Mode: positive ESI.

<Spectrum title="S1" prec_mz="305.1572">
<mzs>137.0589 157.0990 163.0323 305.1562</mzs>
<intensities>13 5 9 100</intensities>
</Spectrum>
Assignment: [M+Na]+ of C12H26O7; best candidate, uncertain: Hexaethylene glycol, OCCOCCOCCOCCOCCOCCO. This ion alone may not settle the call. tR 140 s.

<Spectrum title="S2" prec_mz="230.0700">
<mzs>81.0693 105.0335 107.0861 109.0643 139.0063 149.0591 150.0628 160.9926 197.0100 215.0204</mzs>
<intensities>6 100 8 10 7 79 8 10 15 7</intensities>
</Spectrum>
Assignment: Formula candidates: C9H13ClN3O2+ 0.12. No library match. tR 252 s.

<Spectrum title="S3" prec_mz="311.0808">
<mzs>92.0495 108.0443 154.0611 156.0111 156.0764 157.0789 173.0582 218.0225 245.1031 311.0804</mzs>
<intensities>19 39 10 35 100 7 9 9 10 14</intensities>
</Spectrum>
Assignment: [M+H]+ of C12H14N4O4S, probably Sulfadimethoxine, COc1cc(NS(=O)(=O)c2ccc(N)cc2)nc(OC)n1. Likely class: Benzene and substituted derivatives. tR 261 s.
Peaks: m/z 92.0495 C6H6N+ from *c1ccc(N)cc1; m/z 108.0443 C6H6NO+; m/z 154.0611 C6H8N3O2+ from *Nc1cc(OC)nc(OC)n1; m/z 156.0111 C6H6NO2S+ from *S(=O)(=O)c1ccc(N)cc1; m/z 156.0764 C6H10N3O2+ from *Nc1cc(OC)nc(OC)n1; m/z 218.0225 C6H8N3O4S+ from *S(=O)(=O)Nc1cc(OC)nc(OC)n1; m/z 245.1031 C12H13N4O2+ (loss of H2O2S); m/z 311.0804 C12H15N4O4S+ precursor
Ranked candidates for C12H14N4O4S [M+H]+: Sulfadimethoxine, COc1cc(NS(=O)(=O)c2ccc(N)cc2)nc(OC)n1 0.79; sulphamoprine, COc1cc(OC)nc(NS(=O)(=O)c2ccc(N)cc2)n1 0.09; Sulfadoxine, COc1ncnc(NS(=O)(=O)c2ccc(N)cc2)c1OC 0.05; not listed 0.07

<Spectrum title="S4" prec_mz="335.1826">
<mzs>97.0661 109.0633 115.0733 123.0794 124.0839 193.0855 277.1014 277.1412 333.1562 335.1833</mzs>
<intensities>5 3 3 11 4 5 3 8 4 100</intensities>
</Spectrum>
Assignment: Small ions: 97.0661 C6H9O+. No formula scored well. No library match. tR 288 s.

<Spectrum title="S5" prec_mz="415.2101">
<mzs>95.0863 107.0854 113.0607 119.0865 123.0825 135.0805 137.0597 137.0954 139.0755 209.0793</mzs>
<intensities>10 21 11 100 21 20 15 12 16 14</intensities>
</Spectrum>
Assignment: Best ion formula, uncertain: C22H32NaO6+. tR 380 s.
Peaks: m/z 95.0863 C7H11+; m/z 107.0854 C8H11+; m/z 113.0607 C6H9O2+; m/z 119.0865 C9H11+; m/z 135.0805 C9H11O+; m/z 139.0755 C8H11O2+
Ranked candidates for C22H32O6 [M+Na]+: CC(=O)OC1(C)C(OC(=O)C2(C)OC2C)CCC2(C)CC(=O)C(=C(C)C)CC21 0.34; not listed 0.66

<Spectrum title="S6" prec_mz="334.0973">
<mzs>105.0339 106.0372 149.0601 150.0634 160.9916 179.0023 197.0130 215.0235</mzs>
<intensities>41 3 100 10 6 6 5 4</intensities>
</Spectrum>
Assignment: No formula scored well. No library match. tR 386 s.

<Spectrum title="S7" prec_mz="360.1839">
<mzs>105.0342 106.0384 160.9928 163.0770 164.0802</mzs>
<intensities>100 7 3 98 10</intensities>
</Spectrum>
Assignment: [M+NH4]+ of C20H22O5; probably Di(propylene glycol) dibenzoate, CC(COCC(C)OC(=O)c1ccccc1)OC(=O)c1ccccc1 or a near isomer. tR 436 s.
Peaks: m/z 105.0342 C7H5O+; m/z 163.0770 C10H11O2+
Ranked candidates for C20H22O5 [M+NH4]+: Di(propylene glycol) dibenzoate, CC(COCC(C)OC(=O)c1ccccc1)OC(=O)c1ccccc1 0.42; 2-(2-benzoyloxypropoxy)propyl benzoate, CC(COC(=O)c1ccccc1)OCC(C)OC(=O)c1ccccc1 0.14; 2-(1-benzoyloxypropan-2-yloxy)propyl benzoate, CC(COC(=O)c1ccccc1)OC(C)COC(=O)c1ccccc1 0.06; 3-(3-benzoyloxypropoxy)propyl benzoate, O=C(OCCCOCCCOC(=O)c1ccccc1)c1ccccc1 0.04; not listed 0.34

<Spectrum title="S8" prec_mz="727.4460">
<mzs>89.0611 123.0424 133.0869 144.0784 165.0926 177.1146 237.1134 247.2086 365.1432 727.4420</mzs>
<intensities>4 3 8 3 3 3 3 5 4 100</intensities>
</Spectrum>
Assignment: Small ions: 89.0611 C4H9O2+. Often a marker: 89.0611 (polyethylene glycol unit); isomers are possible. No formula scored well. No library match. tR 444 s.

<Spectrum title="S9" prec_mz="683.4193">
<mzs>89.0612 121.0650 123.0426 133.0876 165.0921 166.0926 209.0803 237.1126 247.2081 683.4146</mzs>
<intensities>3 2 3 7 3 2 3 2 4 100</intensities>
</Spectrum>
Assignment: Small ions: 89.0612 C4H9O2+. Often a marker: 89.0612 (polyethylene glycol unit); isomers are possible. No formula scored well. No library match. tR 445 s.

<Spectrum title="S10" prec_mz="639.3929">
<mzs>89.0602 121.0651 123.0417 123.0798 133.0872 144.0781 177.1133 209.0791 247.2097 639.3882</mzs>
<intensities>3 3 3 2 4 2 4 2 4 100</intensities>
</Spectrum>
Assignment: Small ions: 89.0602 C4H9O2+. Often a marker: 89.0602 (polyethylene glycol unit); isomers are possible. No formula scored well. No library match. tR 445 s.

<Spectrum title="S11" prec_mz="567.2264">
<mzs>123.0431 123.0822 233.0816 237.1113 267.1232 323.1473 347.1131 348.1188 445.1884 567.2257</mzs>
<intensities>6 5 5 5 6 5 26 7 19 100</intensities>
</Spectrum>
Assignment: Formula candidates: C28H39O10S+ 0.22. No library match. tR 448 s.

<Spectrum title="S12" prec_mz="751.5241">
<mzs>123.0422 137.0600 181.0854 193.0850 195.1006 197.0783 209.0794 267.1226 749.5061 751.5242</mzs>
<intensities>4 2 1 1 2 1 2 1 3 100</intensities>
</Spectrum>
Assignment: Best ion formula, uncertain: C37H76NaO13+. This ion alone may not settle the call. tR 458 s.

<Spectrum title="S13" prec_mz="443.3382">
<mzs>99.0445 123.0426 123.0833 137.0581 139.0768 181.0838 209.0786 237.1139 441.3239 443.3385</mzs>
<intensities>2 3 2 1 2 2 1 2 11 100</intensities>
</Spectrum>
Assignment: No formula scored well. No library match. tR 460 s.

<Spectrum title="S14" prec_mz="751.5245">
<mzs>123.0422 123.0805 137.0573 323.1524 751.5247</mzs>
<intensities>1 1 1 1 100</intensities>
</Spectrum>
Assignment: Best ion formula, uncertain: C37H76NaO13+. This ion alone may not settle the call. tR 464 s.
Peaks: m/z 323.1524 C17H23O6+; m/z 751.5247 C37H76NaO13+ precursor

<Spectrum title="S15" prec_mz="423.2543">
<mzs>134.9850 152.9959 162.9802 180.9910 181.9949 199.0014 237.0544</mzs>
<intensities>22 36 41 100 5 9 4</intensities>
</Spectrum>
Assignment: [M+H]+ of C20H39O7P; best candidate, uncertain: dibutyl 2-dibutoxyphosphorylbutanedioate, CCCCOC(=O)CC(C(=O)OCCCC)P(=O)(OCCCC)OCCCC. This scan alone may not settle the call. tR 474 s.
Peaks: m/z 134.9850 C3H4O4P+; m/z 152.9959 C3H6O5P+; m/z 162.9802 C4H4O5P+; m/z 180.9910 C4H6O6P+
Ranked candidates for C20H39O7P [M+H]+: dibutyl 2-dibutoxyphosphorylbutanedioate, CCCCOC(=O)CC(C(=O)OCCCC)P(=O)(OCCCC)OCCCC 0.51; not listed 0.49

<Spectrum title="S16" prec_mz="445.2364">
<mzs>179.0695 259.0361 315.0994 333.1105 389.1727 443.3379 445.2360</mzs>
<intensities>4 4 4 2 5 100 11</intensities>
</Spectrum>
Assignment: Best ion formula, uncertain: C20H39NaO7P+. Some main peaks are unassigned, so the spectrum may be mixed. tR 474 s.

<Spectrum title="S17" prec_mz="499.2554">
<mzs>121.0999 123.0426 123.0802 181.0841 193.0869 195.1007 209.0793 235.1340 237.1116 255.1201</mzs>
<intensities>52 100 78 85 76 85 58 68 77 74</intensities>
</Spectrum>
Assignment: Best ion formula, uncertain: C23H40NaO10+. tR 492 s.

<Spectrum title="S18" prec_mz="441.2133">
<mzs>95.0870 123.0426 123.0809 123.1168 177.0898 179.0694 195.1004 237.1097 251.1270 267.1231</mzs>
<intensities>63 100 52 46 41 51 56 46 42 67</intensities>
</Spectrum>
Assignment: Best ion formula, uncertain: C20H34NaO9+. This scan alone may not settle the call. tR 493 s.
Peaks: m/z 95.0870 C7H11+; m/z 123.1168 C9H15+

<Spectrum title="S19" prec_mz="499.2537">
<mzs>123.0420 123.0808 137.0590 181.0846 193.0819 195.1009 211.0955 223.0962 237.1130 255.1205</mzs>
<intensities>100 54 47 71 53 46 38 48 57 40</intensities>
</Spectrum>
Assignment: No formula scored well. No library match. tR 494 s.

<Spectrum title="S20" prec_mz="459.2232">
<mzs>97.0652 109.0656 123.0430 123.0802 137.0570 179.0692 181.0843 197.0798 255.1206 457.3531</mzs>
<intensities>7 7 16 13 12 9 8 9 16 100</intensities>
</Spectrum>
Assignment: Likely magnesium adduct ion: MgC16H38N3O8Cl+. This scan alone may not settle the call. tR 500 s.

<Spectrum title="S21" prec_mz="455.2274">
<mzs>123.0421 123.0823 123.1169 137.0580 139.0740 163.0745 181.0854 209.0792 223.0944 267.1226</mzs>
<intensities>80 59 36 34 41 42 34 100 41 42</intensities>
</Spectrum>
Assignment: C21H36NaO9+; most likely C21H36O9 as [M+Na]+. No structure assigned. This scan alone may not settle the call. tR 501 s.
Peaks: m/z 123.1169 C9H15+

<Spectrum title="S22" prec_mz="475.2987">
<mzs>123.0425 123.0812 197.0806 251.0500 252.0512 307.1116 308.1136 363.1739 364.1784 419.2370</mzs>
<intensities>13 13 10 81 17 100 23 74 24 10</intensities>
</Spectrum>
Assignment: [M+H]+ of C28H43O4P; best candidate, uncertain: bis(2,4-ditert-butylphenyl) hydrogen phosphate, CC(C)(C)c1ccc(OP(=O)(O)Oc2ccc(C(C)(C)C)cc2C(C)(C)C)c(C(C)(C)C)c1. Likely class: Organic phosphoric acids and derivatives. tR 504 s.
Peaks: m/z 307.1116 C16H20O4P+; m/z 363.1739 C20H28O4P+; m/z 419.2370 C24H36O4P+ (loss of C4H8)
Ranked candidates for C28H43O4P [M+H]+: bis(2,4-ditert-butylphenyl) hydrogen phosphate, CC(C)(C)c1ccc(OP(=O)(O)Oc2ccc(C(C)(C)C)cc2C(C)(C)C)c(C(C)(C)C)c1 0.66; not listed 0.34

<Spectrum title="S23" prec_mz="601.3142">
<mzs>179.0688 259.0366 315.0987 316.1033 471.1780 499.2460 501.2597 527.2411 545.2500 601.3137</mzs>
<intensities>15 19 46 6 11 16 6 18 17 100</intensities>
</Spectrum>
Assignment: C28H51NaO10P+; most likely C28H51O10P as [M+Na]+. No structure assigned. This scan alone may not settle the call. tR 516 s.
Peaks: m/z 471.1780 C20H33NaO9P+; m/z 527.2411 C24H41NaO9P+ (loss of C4H10O); m/z 545.2500 C24H43NaO10P+ (loss of C4H8); m/z 601.3137 C28H51NaO10P+ precursor

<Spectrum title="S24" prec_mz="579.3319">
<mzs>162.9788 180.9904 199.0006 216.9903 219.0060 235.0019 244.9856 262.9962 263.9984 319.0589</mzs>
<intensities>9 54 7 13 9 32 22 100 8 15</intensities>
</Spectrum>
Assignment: Best ion formula, uncertain: C28H52O10P+. This ion alone may not settle the call. tR 516 s.
Peaks: m/z 162.9788 C4H4O5P+; m/z 180.9904 C4H6O6P+; m/z 216.9903 C7H6O6P+; m/z 244.9856 C8H6O7P+

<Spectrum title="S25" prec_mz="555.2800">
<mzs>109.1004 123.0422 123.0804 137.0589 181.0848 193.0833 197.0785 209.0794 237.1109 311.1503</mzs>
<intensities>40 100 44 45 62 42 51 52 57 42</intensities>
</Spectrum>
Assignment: No formula scored well. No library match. tR 541 s.

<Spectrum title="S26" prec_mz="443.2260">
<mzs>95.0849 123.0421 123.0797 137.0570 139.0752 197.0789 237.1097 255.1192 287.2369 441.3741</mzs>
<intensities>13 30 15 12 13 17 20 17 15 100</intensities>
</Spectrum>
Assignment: Best ion formula, uncertain: C20H36NaO9+. This scan alone may not settle the call. tR 559 s.
Peaks: m/z 95.0849 C7H11+; m/z 139.0752 C8H11O2+; m/z 287.2369 C18H32NaO+

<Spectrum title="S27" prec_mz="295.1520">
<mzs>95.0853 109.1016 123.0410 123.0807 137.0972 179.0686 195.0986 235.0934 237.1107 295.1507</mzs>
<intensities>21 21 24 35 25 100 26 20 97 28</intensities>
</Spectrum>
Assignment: Best ion formula, uncertain: C16H23O5+. This spectrum alone may not be enough to confirm it. tR 581 s.
Peaks: m/z 95.0853 C7H11+; m/z 109.1016 C8H13+

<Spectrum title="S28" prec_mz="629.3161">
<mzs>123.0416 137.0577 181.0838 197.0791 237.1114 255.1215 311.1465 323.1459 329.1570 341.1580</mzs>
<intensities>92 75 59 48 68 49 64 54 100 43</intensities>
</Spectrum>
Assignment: Formula candidates: C29H50NaO13+ 0.09. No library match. tR 598 s.

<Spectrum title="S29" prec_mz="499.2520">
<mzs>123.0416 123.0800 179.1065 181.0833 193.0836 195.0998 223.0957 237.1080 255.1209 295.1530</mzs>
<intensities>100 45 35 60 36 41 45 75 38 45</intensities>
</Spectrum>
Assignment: Formula candidates: C23H40NaO10+ 0.12. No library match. tR 599 s.

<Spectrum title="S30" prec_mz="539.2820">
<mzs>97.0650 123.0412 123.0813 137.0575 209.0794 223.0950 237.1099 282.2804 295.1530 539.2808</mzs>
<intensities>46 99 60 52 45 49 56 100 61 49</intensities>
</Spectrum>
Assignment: Best ion formula, uncertain: C26H44NaO10+. This spectrum alone may not be enough to confirm it. tR 601 s.
Peaks: m/z 97.0650 C6H9O+; m/z 539.2808 C26H44NaO10+ precursor

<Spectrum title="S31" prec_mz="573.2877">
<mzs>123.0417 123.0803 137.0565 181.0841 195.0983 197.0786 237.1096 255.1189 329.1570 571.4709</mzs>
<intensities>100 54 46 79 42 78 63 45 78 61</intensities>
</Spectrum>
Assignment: Formula candidates: C26H46NaO12+ 0.10. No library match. tR 607 s.

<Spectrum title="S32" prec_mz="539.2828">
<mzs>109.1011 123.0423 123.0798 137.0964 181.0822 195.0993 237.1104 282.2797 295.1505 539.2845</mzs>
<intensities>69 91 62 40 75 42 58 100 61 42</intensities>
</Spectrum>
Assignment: No formula scored well. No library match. tR 608 s.

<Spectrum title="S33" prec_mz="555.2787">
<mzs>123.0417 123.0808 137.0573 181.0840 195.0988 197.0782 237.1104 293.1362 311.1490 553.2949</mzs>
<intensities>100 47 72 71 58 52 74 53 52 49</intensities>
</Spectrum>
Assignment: Formula candidates: C26H44NaO11+ 0.09. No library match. tR 609 s.

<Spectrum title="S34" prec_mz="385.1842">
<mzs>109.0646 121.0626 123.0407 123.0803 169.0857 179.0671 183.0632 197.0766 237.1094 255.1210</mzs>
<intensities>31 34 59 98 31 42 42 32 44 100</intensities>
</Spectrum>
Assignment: Formula candidates: C17H30NaO8+ 0.14. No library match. tR 611 s.

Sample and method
Acquired on: maXis
Method: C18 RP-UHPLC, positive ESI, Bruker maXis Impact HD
Run type: blank
Title: feeding study
Repository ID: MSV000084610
